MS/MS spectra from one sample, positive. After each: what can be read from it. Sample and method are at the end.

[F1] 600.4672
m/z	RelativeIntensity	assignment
87.044	486	C4H7O2+
89.059	8593	C4H9O2+
107.070	630	C4H11O3+
133.086	9999	C6H13O3+
177.112	2622	C8H17O4+
415.252	452	C18H39O10+ (C12H27N lost)
Interpretation: Likely Polidocanol, CCCCCCCCCCCCOCCOCCOCCOCCOCCOCCOCCOCCOCCO or a close isomer (C30H62O10, [M+NH4]+). Likely class: Organooxygen compounds. tR 10.0 min.
Structure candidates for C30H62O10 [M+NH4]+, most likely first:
- 86% Polidocanol, CCCCCCCCCCCCOCCOCCOCCOCCOCCOCCOCCOCCOCCO
- 14% something else

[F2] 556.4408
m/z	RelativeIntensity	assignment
87.044	467	C4H7O2+
89.059	8295	C4H9O2+
107.070	755	C4H11O3+
133.086	9999	C6H13O3+
151.096	336
177.112	2873	C8H17O4+
221.139	318
283.177	407
327.204	473
371.227	986	C16H35O9+ (C12H27N lost)
Interpretation: Likely Octaethylene glycol monododecyl ether, CCCCCCCCCCCCOCCOCCOCCOCCOCCOCCOCCOCCO or a close isomer (C28H58O9, [M+NH4]+). Likely class: Organooxygen compounds. tR 10.0 min.
Structure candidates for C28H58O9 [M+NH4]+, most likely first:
- 70% Octaethylene glycol monododecyl ether, CCCCCCCCCCCCOCCOCCOCCOCCOCCOCCOCCOCCO
- 30% something else

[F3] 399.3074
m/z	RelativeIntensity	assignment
135.081	104	C9H11O+
149.097	78	C10H13O+
150.103	1192	C10H14O+•
199.073	188
248.873	281
287.125	429
301.105	109
315.156	96
381.314	100
399.307	9999	C21H44NaO5+ (precursor)
Interpretation: [M+Na]+ of C21H44O5; a weak lead is 2-[2-[2-(2-tridecoxyethoxy)ethoxy]ethoxy]ethanol, CCCCCCCCCCCCCOCCOCCOCCOCCO or something close to it. Likely class: Organooxygen compounds. Another ion of the same compound would help confirm this. tR 10.2 min.

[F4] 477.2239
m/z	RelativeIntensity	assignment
111.117	1420	C8H15+
171.005	527
279.062	9999	C15H12NaO4+ (C12H22O2 lost)
280.066	1378
389.172	1023	C23H26NaO4+ (C4H8O2 lost)
477.224	7870	C27H34NaO6+ (precursor)
Interpretation: [M+Na]+ of C27H34O6; a weak lead is CC(C)C(=O)OCC(C)(C)C(OC(=O)c1ccccc1C(=O)OCc1ccccc1)C(C)C or something close to it. Likely class: Benzene and substituted derivatives. tR 10.4 min.
Structure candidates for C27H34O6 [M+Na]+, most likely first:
- 56% CC(C)C(=O)OCC(C)(C)C(OC(=O)c1ccccc1C(=O)OCc1ccccc1)C(C)C
- 8% CCCC(=O)OCC(C)(C)C(OC(=O)c1ccccc1C(=O)OCc1ccccc1)C(C)C
- 3% CC(C)C(=O)OC(C(C)C)C(C)(C)COC(=O)c1ccccc1C(=O)OCc1ccccc1 (in silico)
- 33% something else

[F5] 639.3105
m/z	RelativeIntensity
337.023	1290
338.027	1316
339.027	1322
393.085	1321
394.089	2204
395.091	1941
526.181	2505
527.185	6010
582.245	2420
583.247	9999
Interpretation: Tentative composition C33H51O8P2+. The selected precursor is its M+2 isotope peak. tR 10.5 min.

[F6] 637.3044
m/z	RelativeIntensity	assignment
147.117	505	C11H15+
239.046	543	C11H12O4P+
295.109	422	C15H20O4P+
337.023	2876	C11H15O8P2+
393.086	4143	C15H23O8P2+
469.116	1196	C21H27O8P2+ (C12H24 lost)
525.179	7118	C25H35O8P2+ (C8H16 lost)
581.242	9999	C29H43O8P2+ (C4H8 lost)
637.305	436	C33H51O8P2+ (precursor)
Interpretation: Tentatively CC(C)(C)c1ccc(OP2(=O)OCC3(CO2)COP(=O)(Oc2ccc(C(C)(C)C)cc2C(C)(C)C)OC3)c(C(C)(C)C)c1 (C33H50O8P2, [M+H]+). A better scan would help confirm this. tR 10.5 min.
Structure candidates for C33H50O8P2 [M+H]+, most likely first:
- 60% CC(C)(C)c1ccc(OP2(=O)OCC3(CO2)COP(=O)(Oc2ccc(C(C)(C)C)cc2C(C)(C)C)OC3)c(C(C)(C)C)c1
- 40% something else

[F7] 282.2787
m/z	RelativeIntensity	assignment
83.085	1599	C6H11+ (C12H25NO lost)
95.085	1232	C7H11+ (C11H25NO lost)
97.101	2065	C7H13+ (C11H23NO lost)
111.117	1520	C8H15+ (C10H21NO lost)
114.091	1398	C6H12NO+ (C12H24 lost)
135.117	1588	C10H15+ (C8H21NO lost)
149.132	1405	C11H17+ (C7H19NO lost)
247.242	4360	C18H31+ (H2O + NH3 lost)
265.252	3559	C18H33O+ (NH3 lost)
282.279	9999	C18H36NO+ (precursor)
Interpretation: A weak lead: FA 18:1 amide, C18H35NO, [M+H]+. tR 10.6 min.

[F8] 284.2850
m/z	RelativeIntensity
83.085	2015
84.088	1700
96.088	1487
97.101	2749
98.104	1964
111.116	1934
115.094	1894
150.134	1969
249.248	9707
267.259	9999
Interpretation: Losses from the precursor: H2O + NH3 to 249.248. tR 10.6 min.

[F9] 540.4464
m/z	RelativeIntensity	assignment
89.059	7646
107.070	687	C4H11O3+
133.085	9999
177.112	2499
239.148	565	C10H23O6+
283.174	546	C12H27O7+
327.200	1877	C14H31O8+
Interpretation: [M+NH4]+ of C28H58O8; a weak lead is CCCCCCCCCCCCCCOCCOCCOCCOCCOCCOCCOCCO or something close to it. Likely class: Organooxygen compounds. tR 10.6 min.
Structure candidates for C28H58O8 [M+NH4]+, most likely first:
- 59% CCCCCCCCCCCCCCOCCOCCOCCOCCOCCOCCOCCO
- 41% something else

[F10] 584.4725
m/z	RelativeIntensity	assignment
87.044	313
89.059	7592	C4H9O2+
107.070	660	C4H11O3+
133.086	9999	C6H13O3+
177.112	2551	C8H17O4+
283.174	331
327.200	359
371.226	922	C16H35O9+
Interpretation: [M+NH4]+ of C30H62O9; a weak lead is CCCCCCCCCCCCCCOCCOCCOCCOCCOCCOCCOCCOCCO or something close to it. Likely class: Organooxygen compounds. tR 10.6 min.
Structure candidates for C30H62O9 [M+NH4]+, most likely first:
- 60% CCCCCCCCCCCCCCOCCOCCOCCOCCOCCOCCOCCOCCO
- 40% something else

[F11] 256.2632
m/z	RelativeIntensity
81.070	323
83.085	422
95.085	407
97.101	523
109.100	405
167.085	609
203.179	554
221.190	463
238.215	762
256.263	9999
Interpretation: Tentative composition C16H34NO+. tR 10.8 min.

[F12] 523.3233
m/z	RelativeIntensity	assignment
159.065	680	C7H11O4+
181.047	729	C7H10NaO4+
365.265	2822	C20H38NaO4+ (C7H10O4 lost)
366.269	713
381.299	1732	C23H41O4+ (C4H7NaO4 lost)
403.281	1852	C23H40NaO4+ (C4H8O4 lost)
404.284	541
463.302	9999	C25H44NaO6+ (C2H4O2 lost)
464.305	3325
523.321	5414	C27H48NaO8+ (precursor)
Interpretation: [M+Na]+ of C27H48O8; a weak lead is 2,3-diacetyloxypropyl 12-acetyloxyoctadecanoate, CCCCCCC(CCCCCCCCCCC(=O)OCC(COC(C)=O)OC(C)=O)OC(C)=O or something close to it. tR 10.8 min.
Structure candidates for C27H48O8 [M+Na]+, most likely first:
- 37% 2,3-diacetyloxypropyl 12-acetyloxyoctadecanoate, CCCCCCC(CCCCCCCCCCC(=O)OCC(COC(C)=O)OC(C)=O)OC(C)=O
- 7% 1,3-diacetyloxypropan-2-yl 12-acetyloxyoctadecanoate, CCCCCCC(CCCCCCCCCCC(=O)OC(COC(C)=O)COC(C)=O)OC(C)=O
- 6% CCCCCCCC(CCCCCCCCCC(=O)OCC(COC(C)=O)OC(C)=O)OC(C)=O
- 3% 2,3-diacetyloxypropyl 3-acetyloxyoctadecanoate, CCCCCCCCCCCCCCCC(CC(=O)OCC(COC(C)=O)OC(C)=O)OC(C)=O
- 47% something else

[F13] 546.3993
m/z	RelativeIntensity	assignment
73.029	3886	C3H5O2+
87.044	4736	C4H7O2+
89.059	6250
133.085	4639
159.065	9487	C7H11O4+
163.148	3209	C12H19+
194.816	3101
295.021	2808
381.299	9999	C23H41O4+ (C6H15NO4 lost)
488.376	4365
Interpretation: Tentative composition C29H56NO8+. This spectrum alone may not be enough to confirm it. tR 10.9 min.

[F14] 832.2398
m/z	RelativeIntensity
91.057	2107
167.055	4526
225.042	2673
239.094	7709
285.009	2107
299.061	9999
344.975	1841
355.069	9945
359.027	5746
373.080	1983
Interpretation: Reads as siloxane background ion. tR 11.0 min.

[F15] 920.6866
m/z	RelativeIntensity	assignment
85.101	1631	C6H13+
87.044	1938	C4H7O2+
89.059	9999	C4H9O2+
97.101	734	C7H13+
107.070	663	C4H11O3+
117.091	1099	C6H13O2+
131.070	592	C6H11O3+
133.086	7607	C6H13O3+
177.112	1772	C8H17O4+
337.722	568
Interpretation: [M+NH4]+ of C46H94O16; a weak lead is CCCCCCCCCCCCCCCCOCCOCCOCCOCCOCCOCCOCCOCCOCCOCCOCCOCCOCCOCCOCCO or something close to it. Likely class: Organooxygen compounds. tR 11.0 min.
Structure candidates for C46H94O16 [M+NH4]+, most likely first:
- 37% CCCCCCCCCCCCCCCCOCCOCCOCCOCCOCCOCCOCCOCCOCCOCCOCCOCCOCCOCCOCCO
- 63% something else

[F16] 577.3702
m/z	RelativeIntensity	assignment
69.044	362
113.058	306
131.070	474	C6H11O3+
153.052	1443	C6H10NaO3+
299.148	536	C15H23O6+
321.130	3608	C15H22NaO6+
405.222	511	C21H34NaO6+ (C10H20O2 lost)
425.325	3618	C25H45O5+ (C6H9NaO3 lost)
447.307	9003	C25H44NaO5+ (C6H10O3 lost)
577.369	9999	C31H54NaO8+ (precursor)
Interpretation: Tentative composition C31H54NaO8+. tR 11.1 min.

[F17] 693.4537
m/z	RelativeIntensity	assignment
189.112	723	C9H17O4+
211.094	4731	C9H16NaO4+
227.127	1899	C12H19O4+
249.109	588	C12H18NaO4+
437.213	5165	C21H34NaO8+
438.216	1003
483.366	1110	C28H51O6+
505.349	9247	C28H50NaO6+ (C9H16O4 lost)
506.352	2580
693.452	9999	C37H66NaO10+ (precursor)
Interpretation: Tentative composition C37H66NaO10+. tR 11.1 min.

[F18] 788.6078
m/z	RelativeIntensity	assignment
57.070	689	C4H9+
71.085	1681	C5H11+
73.064	754	C4H9O+
85.101	1579	C6H13+
87.044	987	C4H7O2+
89.059	9999	C4H9O2+
107.070	867	C4H11O3+
117.091	1115	C6H13O2+
133.086	7245	C6H13O3+
177.111	1969	C8H17O4+
Interpretation: [M+NH4]+ of C40H82O13; a weak lead is CCCCCCCCCCCCCCCCOCCOCCOCCOCCOCCOCCOCCOCCOCCOCCOCCOCCO or something close to it. Likely class: Organooxygen compounds. tR 11.1 min.
Structure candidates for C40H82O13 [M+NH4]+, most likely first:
- 38% CCCCCCCCCCCCCCCCOCCOCCOCCOCCOCCOCCOCCOCCOCCOCCOCCOCCO
- 5% CCCCCCCCC(CCCCCC)COCCOCCOCCOCCOCCOCCOCCOCCOCCOCCOCCOCCO
- 4% CCCCCCCCCCCCC(CC)COCCOCCOCCOCCOCCOCCOCCOCCOCCOCCOCCOCCO
- 53% something else

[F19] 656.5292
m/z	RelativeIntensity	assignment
57.070	668	C4H9+
71.085	1758	C5H11+
73.064	641	C4H9O+
85.101	1338	C6H13+
87.043	515	C4H7O2+
89.059	9999
107.070	1018	C4H11O3+
117.090	714	C6H13O2+
133.085	8290
177.111	2098
Interpretation: [M+NH4]+ of C34H70O10; a weak lead is CCCCCCCCCCCCCCCCOCCOCCOCCOCCOCCOCCOCCOCCOCCO or something close to it. Likely class: Organooxygen compounds. tR 11.1 min.
Structure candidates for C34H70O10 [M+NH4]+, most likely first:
- 69% CCCCCCCCCCCCCCCCOCCOCCOCCOCCOCCOCCOCCOCCOCCO
- 31% something else

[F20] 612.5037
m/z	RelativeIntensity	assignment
71.086	1869	C5H11+
83.086	566	C6H11+
85.101	1748	C6H13+
87.044	587	C4H7O2+
89.059	9999
97.101	608	C7H13+
107.070	710	C4H11O3+
117.090	839	C6H13O2+
133.086	9076
177.112	2315
Interpretation: [M+NH4]+ of C32H66O9; a weak lead is CCCCCCCCCCCCCCCCOCCOCCOCCOCCOCCOCCOCCOCCO or something close to it. Likely class: Organooxygen compounds. tR 11.1 min.
Structure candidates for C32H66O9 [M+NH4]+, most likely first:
- 70% CCCCCCCCCCCCCCCCOCCOCCOCCOCCOCCOCCOCCOCCO
- 30% something else

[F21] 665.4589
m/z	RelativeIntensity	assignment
211.093	525	C9H16NaO4+
439.201	485
440.206	1737
441.208	1771	C20H34NaO9+
495.261	1322
496.268	7939
497.271	9999	C24H42NaO9+ (C12H24 lost)
552.330	2096
553.333	5053	C28H50NaO9+ (C8H16 lost)
609.397	547	C32H58NaO9+ (C4H8 lost)
Interpretation: Tentative composition C36H66NaO9+. tR 11.2 min.

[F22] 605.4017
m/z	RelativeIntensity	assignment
69.044	752
181.083	942	C8H14NaO3+
349.161	2693	C17H26NaO6+
425.324	864	C25H45O5+ (C8H13NaO3 lost)
447.307	2268	C25H44NaO5+ (C8H14O3 lost)
453.357	1393	C27H49O5+ (C6H9NaO3 lost)
475.338	3906	C27H48NaO5+ (C6H10O3 lost)
489.352	975	C28H50NaO5+ (C5H8O3 lost)
545.446	479
605.401	9999	C33H58NaO8+ (precursor)
Interpretation: Tentative composition C33H58NaO8+. tR 11.3 min.

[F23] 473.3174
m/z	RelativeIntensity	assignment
305.130	1135	C17H22O3P+ (C12H24 lost)
361.192	9999	C21H30O3P+ (C8H16 lost)
417.255	1947	C25H38O3P+ (C4H8 lost)
Interpretation: Tentative composition C29H46O3P+. Likely class: Benzene and substituted derivatives. tR 11.3 min.
Structure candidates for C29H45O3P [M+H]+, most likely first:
- 30% CC(C)(C)c1ccc(OP(C)(=O)Oc2ccc(C(C)(C)C)cc2C(C)(C)C)c(C(C)(C)C)c1
- 11% bis(2,4-ditert-butylphenyl) methyl phosphite, COP(Oc1ccc(C(C)(C)C)cc1C(C)(C)C)Oc1ccc(C(C)(C)C)cc1C(C)(C)C
- 4% Cc1cc(C(C)(C)C)c(OP(O)Oc2ccc(C(C)(C)C)cc2C(C)(C)C)c(C(C)(C)C)c1
- 3% Cc1cc(C(C)(C)C)cc(C(C)(C)C)c1OP(O)Oc1ccc(C(C)(C)C)cc1C(C)(C)C
- 52% something else

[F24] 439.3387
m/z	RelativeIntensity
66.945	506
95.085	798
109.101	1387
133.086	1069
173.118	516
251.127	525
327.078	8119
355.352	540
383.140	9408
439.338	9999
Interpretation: No confident match or formula. tR 11.3 min.

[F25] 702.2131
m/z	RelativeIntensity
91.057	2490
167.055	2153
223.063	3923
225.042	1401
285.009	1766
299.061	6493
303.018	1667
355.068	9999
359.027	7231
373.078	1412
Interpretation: Reads as siloxane background ion. tR 11.3 min.

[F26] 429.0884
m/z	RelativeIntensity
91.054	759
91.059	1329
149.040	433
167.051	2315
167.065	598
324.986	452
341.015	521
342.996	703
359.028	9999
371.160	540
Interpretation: Reads as siloxane background ion. tR 11.3 min.

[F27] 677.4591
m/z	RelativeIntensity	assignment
195.099	1802	C9H16NaO3+
211.094	2385	C9H16NaO4+
227.127	1059	C12H19O4+
421.219	4648	C21H34NaO7+
467.372	1235	C28H51O5+
489.354	4746	C28H50NaO5+ (C9H16O4 lost)
490.357	1393
505.348	4853	C28H50NaO6+ (C9H16O3 lost)
506.352	1299
677.457	9999	C37H66NaO9+ (precursor)
Interpretation: Tentative composition C37H66NaO9+. tR 11.3 min.

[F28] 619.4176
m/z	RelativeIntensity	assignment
349.160	1686	C17H26NaO6+
363.176	1202	C18H28NaO6+
385.174	851
439.340	721	C26H47O5+ (C8H13NaO3 lost)
447.305	1061	C25H44NaO5+ (C9H16O3 lost)
461.322	1583	C26H46NaO5+ (C8H14O3 lost)
467.372	1543	C28H51O5+ (C6H9NaO3 lost)
489.354	3327	C28H50NaO5+ (C6H10O3 lost)
545.450	632
619.416	9999	C34H60NaO8+ (precursor)
Interpretation: Tentative composition C34H60NaO8+. tR 11.4 min.

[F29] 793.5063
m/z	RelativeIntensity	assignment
186.062	109
221.774	114
313.237	612	C18H33O4+
439.046	131
481.277	1915
482.276	186
522.979	115
535.322	872	C28H48NaO8+
681.381	435	C34H58NaO12+ (C8H16 lost)
793.505	9999	C42H74NaO12+ (precursor)
Interpretation: Likely formula C42H74O12 ([M+Na]+, ion C42H74NaO12+). Another ion of the same compound would help confirm this. tR 11.5 min.

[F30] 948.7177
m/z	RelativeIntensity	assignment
83.085	676	C6H11+
85.101	1656	C6H13+
87.044	1427	C4H7O2+
89.059	9999	C4H9O2+
97.101	791	C7H13+
111.116	731	C8H15+
117.091	1875	C6H13O2+
131.070	556	C6H11O3+
133.086	8217	C6H13O3+
177.111	2219	C8H17O4+
Interpretation: Likely formula C48H98O16 ([M+NH4]+, ion C48H102NO16+). tR 11.5 min.
Structure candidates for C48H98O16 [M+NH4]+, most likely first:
- 48% CCCCCCCCCCCCCCCCCCOCCOCCOCCOCCOCCOCCOCCOCCOCCOCCOCCOCCOCCOCCOCCO
- 52% something else

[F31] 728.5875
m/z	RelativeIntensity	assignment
71.085	1636	C5H11+
73.064	703	C4H9O+
85.101	1753	C6H13+
87.044	810	C4H7O2+
89.059	9999
97.101	885	C7H13+
107.070	853	C4H11O3+
117.091	835	C6H13O2+
133.086	7519
177.112	2084
Interpretation: [M+NH4]+ of C38H78O11; a weak lead is CCCCCCCCCCCCCCCCCCOCCOCCOCCOCCOCCOCCOCCOCCOCCOCCO or something close to it. Likely class: Organooxygen compounds. tR 11.6 min.
Structure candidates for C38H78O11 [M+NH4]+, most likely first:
- 68% CCCCCCCCCCCCCCCCCCOCCOCCOCCOCCOCCOCCOCCOCCOCCOCCO
- 32% something else

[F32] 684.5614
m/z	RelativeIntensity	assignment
57.070	756	C4H9+
71.085	2082	C5H11+
85.101	2114	C6H13+
87.044	881	C4H7O2+
89.059	9999
97.101	790	C7H13+
107.070	1048	C4H11O3+
117.091	787	C6H13O2+
133.086	9086
177.112	2359
Interpretation: [M+NH4]+ of C36H74O10; a weak lead is CCCCCCCCCCCCCCCCCCOCCOCCOCCOCCOCCOCCOCCOCCOCCO or something close to it. Likely class: Organooxygen compounds. tR 11.6 min.
Structure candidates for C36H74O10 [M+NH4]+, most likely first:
- 53% CCCCCCCCCCCCCCCCCCOCCOCCOCCOCCOCCOCCOCCOCCOCCO
- 47% something else

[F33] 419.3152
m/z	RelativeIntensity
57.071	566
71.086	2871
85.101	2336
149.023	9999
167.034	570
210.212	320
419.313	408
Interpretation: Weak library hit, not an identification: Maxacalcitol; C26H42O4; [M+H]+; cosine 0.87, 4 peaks. Tentative formulas, best first: C26H43O4+ 0.79. If right, neutral C26H42O4, [M+H]+. Under C26H43O4+: main product ions: 167.034 C8H7O4+, 149.023 C8H5O3+, 85.101 C6H13+, 71.086 C5H11+. tR 11.6 min.

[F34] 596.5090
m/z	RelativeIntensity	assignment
71.085	1795	C5H11+
85.101	1997	C6H13+
89.059	9999
97.101	727	C7H13+
107.069	1093	C4H11O3+
133.086	9130
177.112	2649
312.327	699
327.201	627	C14H31O8+
511.408	881
Interpretation: Likely formula C32H66O8 ([M+NH4]+, ion C32H70NO8+). Likely class: Organooxygen compounds. tR 11.7 min.
Structure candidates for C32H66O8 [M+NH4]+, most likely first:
- 49% CCCCCCCCCCCCCCCCCCOCCOCCOCCOCCOCCOCCOCCO
- 51% something else

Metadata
Mass spectrometer: LTQ Orbitrap Elite
Study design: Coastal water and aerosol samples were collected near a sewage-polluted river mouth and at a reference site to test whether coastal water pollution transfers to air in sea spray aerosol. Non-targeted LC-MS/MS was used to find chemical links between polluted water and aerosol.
Run type: blank
Study: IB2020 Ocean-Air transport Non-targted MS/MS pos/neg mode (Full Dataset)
Keywords: Non-targted MS/MS, DOM, Aerosols, Anthropogenic pollution
Repository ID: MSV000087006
